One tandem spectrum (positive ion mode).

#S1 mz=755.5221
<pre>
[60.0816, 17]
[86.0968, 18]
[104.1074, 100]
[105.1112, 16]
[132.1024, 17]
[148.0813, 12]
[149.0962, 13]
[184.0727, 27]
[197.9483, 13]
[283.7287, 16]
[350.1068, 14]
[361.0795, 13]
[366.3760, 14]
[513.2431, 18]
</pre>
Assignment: By mass alone: 149.0962 C10H13O+, 132.1024 C6H14NO2+, 104.1074 C5H14NO+, 86.0968 C5H12N+. Commonly read as 104.1074 (choline), though other structures fit. No confident formula. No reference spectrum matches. Retention 17.9 min.

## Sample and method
Source: Homo sapiens
Instrument: Q Exactive Plus
Extract: MTBE/methanol
Material: blood plasma
Study: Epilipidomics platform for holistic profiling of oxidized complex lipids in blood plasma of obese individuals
